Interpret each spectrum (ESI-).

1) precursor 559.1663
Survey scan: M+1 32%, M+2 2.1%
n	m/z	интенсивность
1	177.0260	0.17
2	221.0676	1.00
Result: Ion formula probably C24H31O15-. (p = 0.72). Observed at 40.4 min. CE 35.
Fragment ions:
- 221.0676: C8H13O7-

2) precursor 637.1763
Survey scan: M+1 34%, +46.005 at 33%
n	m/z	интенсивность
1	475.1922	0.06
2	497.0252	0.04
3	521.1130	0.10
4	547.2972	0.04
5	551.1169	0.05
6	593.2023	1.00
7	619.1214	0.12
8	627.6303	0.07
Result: Ion formula probably C29H33O16-. This scan alone may not settle the call. Some main peaks are unassigned, so the spectrum may be mixed. Observed at 40.5 min. CE 35.

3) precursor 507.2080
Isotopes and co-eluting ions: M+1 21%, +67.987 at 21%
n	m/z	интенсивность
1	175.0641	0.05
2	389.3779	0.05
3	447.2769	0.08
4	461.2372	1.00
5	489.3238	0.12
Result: Ion formula probably C22H35O13-. Some main peaks are unassigned, so the spectrum may be mixed. Observed at 40.6 min. CE 35.

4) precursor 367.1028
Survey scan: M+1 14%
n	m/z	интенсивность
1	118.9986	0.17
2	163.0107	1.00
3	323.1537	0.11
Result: Ranked ion formulas (unconfirmed): C11H20N4O8P- (score 0.10, explains 69%). Observed at 40.7 min. CE 35.

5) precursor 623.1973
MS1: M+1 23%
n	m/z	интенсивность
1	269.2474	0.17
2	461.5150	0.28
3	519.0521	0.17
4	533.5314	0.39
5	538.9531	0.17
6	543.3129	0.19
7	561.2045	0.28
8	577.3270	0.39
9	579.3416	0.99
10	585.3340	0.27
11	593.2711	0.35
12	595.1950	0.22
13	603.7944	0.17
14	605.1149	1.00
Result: Ion formula probably C29H35O15-. Some main peaks are unassigned, so the spectrum may be mixed. Observed at 40.8 min. CE 35.

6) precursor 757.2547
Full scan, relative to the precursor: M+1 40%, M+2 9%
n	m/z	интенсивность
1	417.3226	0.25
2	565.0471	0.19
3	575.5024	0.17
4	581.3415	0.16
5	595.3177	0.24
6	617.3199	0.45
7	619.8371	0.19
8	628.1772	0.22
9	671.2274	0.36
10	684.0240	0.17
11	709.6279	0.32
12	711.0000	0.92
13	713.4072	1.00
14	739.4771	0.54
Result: Ion formula probably C34H45O19-. This scan alone may not settle the call. Some main peaks are unassigned, so the spectrum may be mixed. Observed at 40.8 min. CE 35.

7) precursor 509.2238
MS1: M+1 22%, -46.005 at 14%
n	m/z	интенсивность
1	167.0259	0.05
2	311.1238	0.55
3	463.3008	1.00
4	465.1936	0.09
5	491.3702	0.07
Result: The ion is C22H37O13-. Another ion of the same compound would help confirm this. Some main peaks are unassigned, so the spectrum may be mixed. Observed at 40.9 min. CE 35.

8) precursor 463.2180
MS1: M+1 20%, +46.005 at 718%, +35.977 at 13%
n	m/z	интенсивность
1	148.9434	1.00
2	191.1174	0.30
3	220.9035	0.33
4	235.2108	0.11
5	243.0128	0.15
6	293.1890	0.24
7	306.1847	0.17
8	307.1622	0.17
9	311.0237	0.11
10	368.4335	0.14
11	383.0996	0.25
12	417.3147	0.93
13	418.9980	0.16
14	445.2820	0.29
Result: The ion is C21H35O11-. This scan alone may not settle the call. Some main peaks are unassigned, so the spectrum may be mixed. Observed at 41.0 min. CE 35.

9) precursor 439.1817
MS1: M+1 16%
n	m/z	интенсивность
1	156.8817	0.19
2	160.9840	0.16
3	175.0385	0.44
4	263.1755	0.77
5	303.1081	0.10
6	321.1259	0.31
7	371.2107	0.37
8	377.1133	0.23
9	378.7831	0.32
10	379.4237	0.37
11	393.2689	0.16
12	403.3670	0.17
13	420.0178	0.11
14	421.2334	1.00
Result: Ion formula probably C18H31O12-. This scan alone may not settle the call. Some main peaks are unassigned, so the spectrum may be mixed. Observed at 41.0 min. CE 35.

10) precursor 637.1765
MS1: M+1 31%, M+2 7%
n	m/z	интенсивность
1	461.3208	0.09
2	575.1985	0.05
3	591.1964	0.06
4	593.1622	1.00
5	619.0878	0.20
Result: Ion formula probably C29H33O16-. This scan alone may not settle the call. Some main peaks are unassigned, so the spectrum may be mixed. Observed at 41.0 min. CE 35.

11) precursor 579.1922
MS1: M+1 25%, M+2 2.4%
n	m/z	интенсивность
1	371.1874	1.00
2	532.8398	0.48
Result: Ion formula probably C24H35O16-. This scan alone may not settle the call. (p = 0.81). Observed at 41.1 min. CE 35.
Fragment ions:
- 371.1874: C22H27O5-

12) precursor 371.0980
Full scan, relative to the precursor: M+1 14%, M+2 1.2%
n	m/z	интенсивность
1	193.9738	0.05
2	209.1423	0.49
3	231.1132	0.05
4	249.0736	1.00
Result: Ion formula probably C16H19O10-. This scan alone may not settle the call. Some main peaks are unassigned, so the spectrum may be mixed. Observed at 41.1 min. CE 35.

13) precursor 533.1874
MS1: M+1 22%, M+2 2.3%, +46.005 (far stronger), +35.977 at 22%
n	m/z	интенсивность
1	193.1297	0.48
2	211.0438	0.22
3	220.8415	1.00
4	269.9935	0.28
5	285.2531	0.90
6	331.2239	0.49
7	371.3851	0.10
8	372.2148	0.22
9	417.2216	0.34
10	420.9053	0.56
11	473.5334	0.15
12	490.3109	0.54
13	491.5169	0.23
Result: Ion formula probably C23H33O14-. Another ion of the same compound would help confirm this. Some main peaks are unassigned, so the spectrum may be mixed. Observed at 41.2 min. CE 35.

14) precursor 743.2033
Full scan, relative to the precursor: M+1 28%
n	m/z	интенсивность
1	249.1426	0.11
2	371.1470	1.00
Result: Ion formula probably C32H39O20-. This scan alone may not settle the call. Observed at 41.2 min. CE 35.

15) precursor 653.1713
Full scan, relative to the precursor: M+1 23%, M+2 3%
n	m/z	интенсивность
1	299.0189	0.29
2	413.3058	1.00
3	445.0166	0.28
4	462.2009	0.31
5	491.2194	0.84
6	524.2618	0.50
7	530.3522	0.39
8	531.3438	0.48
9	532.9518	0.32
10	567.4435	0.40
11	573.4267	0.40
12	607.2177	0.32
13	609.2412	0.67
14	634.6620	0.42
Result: Ion formula probably C29H33O17-. This scan alone may not settle the call. Some main peaks are unassigned, so the spectrum may be mixed. Observed at 41.4 min. CE 35.

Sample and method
Listed for the study as a whole: Petroselinum crispum, blank sample
Instrument: LTQ-FT (Thermo Fisher Scientific)
This injection: treatment: cultivation shelf grown; organism: Petroselinum crispum; tissue: root; cultivar: Paramount
Dataset: LC-MS analysis of parsley
